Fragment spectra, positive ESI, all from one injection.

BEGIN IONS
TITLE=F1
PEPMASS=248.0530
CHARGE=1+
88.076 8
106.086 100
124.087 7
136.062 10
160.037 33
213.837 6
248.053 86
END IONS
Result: Composition C10H11NNaO5+; not identified further. Another ion of the same compound would help confirm this. Eluted at 1.9 min.

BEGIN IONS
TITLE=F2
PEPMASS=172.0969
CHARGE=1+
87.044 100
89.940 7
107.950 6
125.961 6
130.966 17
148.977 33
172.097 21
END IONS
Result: Composition C8H14NO3+; not identified further. This scan alone may not settle the call. Eluted at 1.8 min.
Peaks: m/z 172.097 C8H14NO3+ (precursor); m/z 87.044 C4H7O2+

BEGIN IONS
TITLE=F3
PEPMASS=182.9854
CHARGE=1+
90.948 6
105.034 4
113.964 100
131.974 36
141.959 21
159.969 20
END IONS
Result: Reads as inorganic or metal-containing ion. Eluted at 1.9 min.

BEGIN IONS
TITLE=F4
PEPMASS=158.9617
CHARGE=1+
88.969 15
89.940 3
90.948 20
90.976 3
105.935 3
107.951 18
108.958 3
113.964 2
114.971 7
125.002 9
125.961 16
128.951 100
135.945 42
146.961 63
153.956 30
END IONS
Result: Reads as inorganic or metal-containing ion. Eluted at 1.8 min.

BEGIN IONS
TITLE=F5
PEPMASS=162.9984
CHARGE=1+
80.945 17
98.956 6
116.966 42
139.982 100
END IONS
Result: Reads as inorganic or metal-containing ion. Eluted at 1.8 min.

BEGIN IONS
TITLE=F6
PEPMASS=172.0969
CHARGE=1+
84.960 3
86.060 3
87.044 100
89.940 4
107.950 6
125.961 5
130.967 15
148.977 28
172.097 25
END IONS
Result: Composition C8H14NO3+; not identified further. This scan alone may not settle the call. Eluted at 1.9 min.
Peaks: m/z 172.097 C8H14NO3+ (precursor); m/z 87.044 C4H7O2+

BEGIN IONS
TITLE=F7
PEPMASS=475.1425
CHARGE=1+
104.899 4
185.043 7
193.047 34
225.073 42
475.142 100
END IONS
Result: C18H28NaO13+; most likely C18H28O13 as [M+Na]+. No structure assigned. This scan alone may not settle the call. Eluted at 1.9 min.
Peaks: m/z 475.142 C18H28NaO13+ (precursor); m/z 225.073 C9H14NaO5+; m/z 193.047 C8H10NaO4+; m/z 185.043 C6H10NaO5+

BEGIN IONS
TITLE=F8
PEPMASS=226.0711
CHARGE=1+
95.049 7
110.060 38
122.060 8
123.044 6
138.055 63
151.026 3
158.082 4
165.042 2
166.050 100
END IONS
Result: Tentatively HDMBOA, COc1ccc2c(c1)OC(O)C(=O)N2OC (C10H11NO5, [M+H]+). Eluted at 1.8 min.
Peaks: m/z 166.050 C8H8NO3+; m/z 138.055 C7H8NO2+; m/z 123.044 C7H7O2+; m/z 122.060 C7H8NO+; m/z 110.060 C6H8NO+; m/z 95.049 C6H7O+
Candidates for C10H11NO5 [M+H]+, with the chance of each: HDMBOA, COc1ccc2c(c1)OC(O)C(=O)N2OC (0.66); COC(=O)C(=O)Nc1cc(OC)ccc1O (in silico) (0.03); not listed (0.31)

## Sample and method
Source: Zea mays
Acquired on: Q-Exactive
Preparation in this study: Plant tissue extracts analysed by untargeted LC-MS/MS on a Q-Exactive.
Run details: time: time point T4; material: root; treatment: uninoculated control
Dataset: Corn Time Laps II
Repository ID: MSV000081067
